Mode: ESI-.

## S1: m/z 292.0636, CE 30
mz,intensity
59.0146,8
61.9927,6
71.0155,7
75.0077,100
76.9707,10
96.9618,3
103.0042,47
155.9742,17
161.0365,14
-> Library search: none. No confident formula. Low-mass fragments fit 75.0077 C2H3O3-, 71.0155 C3H3O2-, 59.0146 C2H3O2-. Eluted at 1.7 min.

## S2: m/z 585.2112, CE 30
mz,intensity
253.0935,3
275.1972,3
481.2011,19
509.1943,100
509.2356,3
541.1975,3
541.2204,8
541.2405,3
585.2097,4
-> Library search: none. Tentative formulas, best first: C22H37N2O16-, score 0.23. Eluted at 1.7 min.

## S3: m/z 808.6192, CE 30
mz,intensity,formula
179.0556,1,C6H11O6-
602.5529,1,C39H72NO3-
628.5480,2,
628.5738,3,C45H74N-
646.5748,2,C41H76NO4-
782.6130,3,C45H84NO9-
790.5212,1,
808.6281,100,precursor
-> Likely formula C47H87NO9 ([M-H]-, ion C47H86NO9-). Likely class: Sphingolipids. A better scan would help confirm this. Estimated probability 0.90. Eluted at 1.7 min.

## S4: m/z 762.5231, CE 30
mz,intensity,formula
688.4166,2,
688.5252,9,C39H75ClNO6-
726.5463,48,C41H76NO9-
726.5870,9,
762.5309,100,precursor
-> Likely the lipid HexCer 35:2;O3 (C41H77NO9, [M+Cl]-). This ion alone may not settle the call. Estimated probability 0.86. Eluted at 1.7 min.

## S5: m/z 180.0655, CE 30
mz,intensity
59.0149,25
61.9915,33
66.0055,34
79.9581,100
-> Best ion formula, uncertain: C9H10NO3-. A better scan would help confirm this. Much of the strong signal is not assigned to this ion. Eluted at 1.7 min.

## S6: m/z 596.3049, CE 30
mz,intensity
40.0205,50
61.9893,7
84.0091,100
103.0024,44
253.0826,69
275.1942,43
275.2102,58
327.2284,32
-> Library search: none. No confident formula. Low-mass fragments fit 103.0024 C3H3O4-, 84.0091 C3H2NO2-, 40.0205 C2H2N-. Eluted at 1.7 min.

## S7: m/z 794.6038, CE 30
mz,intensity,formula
179.0577,1,
273.1811,1,
283.2679,1,
331.2655,1,C22H35O2-
614.5306,1,
614.5555,1,C40H72NO3-
632.5598,1,C40H74NO4-
726.5482,3,C41H76NO9-
730.9667,1,
794.6096,100,precursor
-> Likely the lipid HexCer 40:3;O3 (C46H85NO9, [M-H]-). A better scan would help confirm this. Estimated probability 0.89. Eluted at 1.7 min.

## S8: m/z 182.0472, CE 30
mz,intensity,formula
63.9452,2,
64.9529,4,
79.9561,6,
96.9594,100,HO4S-
-> Likely formula C5H13NO4S ([M-H]-, ion C5H12NO4S-). A better scan would help confirm this. Estimated probability 0.87. Eluted at 1.8 min.

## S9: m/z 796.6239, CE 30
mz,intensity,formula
179.0588,1,
616.5511,3,
616.5734,2,
634.5778,2,C40H76NO4-
782.6055,2,C45H84NO9-
796.6287,100,precursor
-> Likely formula C46H87NO9 ([M-H]-, ion C46H86NO9-). Likely class: Sphingolipids. Estimated probability 0.88. Eluted at 1.8 min.

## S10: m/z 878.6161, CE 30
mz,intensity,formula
793.5830,6,
796.6205,7,
804.5281,4,
804.5577,15,
804.5804,100,
804.6287,3,
808.6291,19,
818.5484,14,
818.5738,6,C45H82NNaO8P-
818.6019,6,C46H86NNaO7P-
-> Best ion formula, uncertain: C48H90NNaO9P-. This ion alone may not settle the call. Estimated probability 0.69. Eluted at 1.8 min.

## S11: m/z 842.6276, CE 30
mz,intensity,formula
768.5504,3,
768.5713,2,
782.6096,100,C45H84NO9-
796.6374,2,
-> Best ion formula, uncertain: C47H88NO11-. A better scan would help confirm this. Estimated probability 0.81. Eluted at 1.8 min.

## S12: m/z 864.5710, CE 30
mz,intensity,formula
327.2324,7,
782.5974,7,C48H80NO7-
782.6301,7,
790.5321,100,C45H77NO8P-
790.5502,39,
790.5906,7,
804.5556,4,
804.5958,6,
805.4771,3,
864.5647,24,precursor
-> Likely the lipid PC 38:6 (C46H80NO8P, [M+CH3COO]-). Estimated probability 0.77. Eluted at 1.8 min.

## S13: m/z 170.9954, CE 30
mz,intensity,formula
59.0155,9,C2H3O2-
79.9576,4,
89.0255,2,
96.9606,100,HO4S-
170.9974,9,precursor
-> Best ion formula, uncertain: C3H7O6S-. Estimated probability 0.82. Eluted at 1.8 min.

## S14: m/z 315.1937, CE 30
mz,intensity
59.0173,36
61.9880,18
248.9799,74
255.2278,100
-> Ion formula C20H27O3-; adduct and structure open. A better scan would help confirm this. Much of the strong signal is not assigned to this ion. Eluted at 1.8 min.

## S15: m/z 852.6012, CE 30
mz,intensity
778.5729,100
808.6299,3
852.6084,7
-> Best ion formula, uncertain: C48H85NO9P-. Likely class: Glycerophospholipids. The selected precursor is its M+2 isotope peak. Estimated probability 0.89. Eluted at 1.8 min.

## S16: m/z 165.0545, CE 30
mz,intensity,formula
72.9946,54,C2HO3-
77.0396,22,C6H5-
91.0554,12,C7H7-
103.0569,99,C8H7-
117.0403,14,
119.0537,100,
149.0178,15,
-> Ion formula C9H9O3-; adduct and structure open. Estimated probability 0.99. Eluted at 1.8 min.

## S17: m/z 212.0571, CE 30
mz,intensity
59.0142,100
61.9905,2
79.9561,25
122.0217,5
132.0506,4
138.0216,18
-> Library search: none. Tentative formulas, best first: C6H14NO5S-, score 0.37. Low-mass fragments fit 59.0142 C2H3O2-. Eluted at 1.8 min.

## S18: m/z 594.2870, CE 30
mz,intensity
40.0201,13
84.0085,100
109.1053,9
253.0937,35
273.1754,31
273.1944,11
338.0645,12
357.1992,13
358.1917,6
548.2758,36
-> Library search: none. No confident formula. Low-mass fragments fit 84.0085 C3H2NO2-, 40.0201 C2H2N-. Eluted at 1.8 min.

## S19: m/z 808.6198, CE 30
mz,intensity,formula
179.0565,1,C6H11O6-
353.3007,1,
628.5594,4,
628.7345,1,
646.5677,3,
726.5468,1,C41H76NO9-
794.5715,1,
794.6130,1,C46H84NO9-
806.0229,1,
808.6251,100,precursor
-> Likely formula C47H87NO9 ([M-H]-, ion C47H86NO9-). Likely class: Sphingolipids. A better scan would help confirm this. Estimated probability 0.84. Eluted at 1.8 min.

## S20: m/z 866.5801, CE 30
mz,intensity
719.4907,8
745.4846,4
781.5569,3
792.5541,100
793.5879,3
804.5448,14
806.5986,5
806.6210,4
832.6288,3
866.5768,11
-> A weak lead: PC 38:6, C46H80NO8P, [M+CH3COO]-. The selected precursor is its M+2 isotope peak. Estimated probability 0.65. Eluted at 1.8 min.

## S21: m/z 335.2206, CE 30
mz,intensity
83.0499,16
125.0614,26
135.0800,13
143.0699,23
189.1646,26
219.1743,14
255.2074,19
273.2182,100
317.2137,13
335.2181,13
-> Ion formula C20H31O4-; adduct and structure open. Eluted at 1.8 min.

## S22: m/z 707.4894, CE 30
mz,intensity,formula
253.1060,5,
303.2415,28,
403.2565,17,C21H40O5P-
405.2648,23,
421.2742,18,C21H42O6P-
578.2524,17,
707.4944,100,precursor
-> A weak lead: PA O-38:5, C41H73O7P, [M-H]-. A better scan would help confirm this. Estimated probability 0.60. Eluted at 1.8 min.

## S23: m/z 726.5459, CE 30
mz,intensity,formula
89.0249,1,C3H5O3-
119.0344,1,C4H7O4-
179.0557,1,C6H11O6-
546.4849,10,C35H64NO3-
564.4929,4,C35H66NO4-
578.2382,1,
726.5531,100,precursor
-> Likely formula C41H77NO9 ([M-H]-, ion C41H76NO9-). Likely class: Sphingolipids. A better scan would help confirm this. Estimated probability 0.93. Eluted at 1.8 min.

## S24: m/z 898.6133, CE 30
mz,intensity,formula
735.5117,29,
735.5439,32,
736.5285,60,
778.5577,17,
779.5910,42,C46H84O7P-
794.5817,27,
794.6090,100,
824.6064,42,
836.6171,30,
898.6204,40,precursor
-> Best ion formula, uncertain: C49H89NO11P-. This ion alone may not settle the call. Estimated probability 0.76. Eluted at 1.8 min.

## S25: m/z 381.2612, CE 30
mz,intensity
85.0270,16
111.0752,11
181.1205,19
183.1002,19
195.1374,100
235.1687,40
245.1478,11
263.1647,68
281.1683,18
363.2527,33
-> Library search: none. No confident formula. Losses from the precursor: H2O to 363.2527. Eluted at 1.8 min.

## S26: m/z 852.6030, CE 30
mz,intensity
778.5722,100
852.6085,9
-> A weak lead: PC O-38:6, C46H82NO7P, [M+CH3COO]-. The selected precursor is its M+2 isotope peak. Estimated probability 0.68. Eluted at 1.8 min.

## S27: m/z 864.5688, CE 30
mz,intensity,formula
327.2291,3,
778.5735,5,C45H81NO7P-
790.5353,100,C45H77NO8P-
864.5699,7,precursor
-> Likely the lipid PC 38:6 (C46H80NO8P, [M+CH3COO]-). Estimated probability 0.84. Eluted at 1.8 min.

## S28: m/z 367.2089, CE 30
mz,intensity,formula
97.0282,66,C5H5O2-
113.0965,38,C7H13O-
124.0089,40,
127.0759,17,C7H11O2-
137.0614,100,C8H9O2-
137.0966,39,C9H13O-
139.0781,41,
151.1103,29,
155.0730,62,
175.1137,52,C12H15O-
-> Best ion formula, uncertain: C20H31O6-. A better scan would help confirm this. Estimated probability 0.79. Eluted at 1.8 min.

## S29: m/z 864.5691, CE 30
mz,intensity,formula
327.2266,3,
726.5486,3,
790.5358,100,C45H77NO8P-
864.5763,6,precursor
-> Best ion formula, uncertain: C48H83NO10P-. Estimated probability 0.51. Eluted at 1.9 min.

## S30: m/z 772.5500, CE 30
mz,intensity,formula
712.5309,100,C40H74NO9-
712.5905,3,
726.5029,3,
726.5519,20,C41H76NO9-
754.4827,9,
-> Best ion formula, uncertain: C42H78NO11-. Estimated probability 0.82. Eluted at 1.9 min.

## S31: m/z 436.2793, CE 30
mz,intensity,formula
61.9870,4,
61.9948,3,
78.9600,2,O3P-
96.9583,2,
140.0156,6,
196.0393,16,
239.2403,16,C16H31O-
256.2311,6,
283.2585,25,
436.2780,100,precursor
-> Best ion formula, uncertain: C21H43NO6P-. Estimated probability 0.63. Eluted at 1.9 min.

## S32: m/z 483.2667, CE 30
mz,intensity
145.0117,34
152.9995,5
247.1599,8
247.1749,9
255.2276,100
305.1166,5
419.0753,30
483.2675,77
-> Ion formula C22H44O9P-; adduct and structure open. A better scan would help confirm this. Much of the strong signal is not assigned to this ion. Eluted at 1.9 min.

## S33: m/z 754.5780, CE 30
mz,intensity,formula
89.0242,1,C3H5O3-
304.2348,1,
305.2245,1,C23H29-
305.2343,1,C16H33O5-
574.5170,5,C37H68NO3-
592.5280,4,C37H70NO4-
712.5226,2,
712.5484,1,
752.1951,1,
754.5770,100,precursor
-> Likely the lipid HexCer 37:2;O3 (C43H81NO9, [M-H]-). A better scan would help confirm this. Estimated probability 0.83. Eluted at 1.9 min.

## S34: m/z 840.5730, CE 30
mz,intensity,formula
303.2302,3,
752.5644,2,
766.5388,100,
780.5903,14,
790.5336,10,C45H77NO8P-
840.5764,13,precursor
-> Likely formula C44H80NO8P ([M+CH3COO]-, ion C46H83NO10P-). Likely class: Glycerophospholipids. A better scan would help confirm this. Estimated probability 0.82. Eluted at 1.9 min.

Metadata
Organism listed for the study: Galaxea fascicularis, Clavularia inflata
Mass spectrometer: ABI Sciex 6600 TripleTOF
Study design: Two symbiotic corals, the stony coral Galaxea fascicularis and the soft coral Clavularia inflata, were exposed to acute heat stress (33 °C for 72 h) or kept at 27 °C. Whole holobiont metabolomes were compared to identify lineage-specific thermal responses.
Time: 72 h
Method: HILIC, negative mode
Treatment: control (27 °C)
Material: whole coral holobiont
Study: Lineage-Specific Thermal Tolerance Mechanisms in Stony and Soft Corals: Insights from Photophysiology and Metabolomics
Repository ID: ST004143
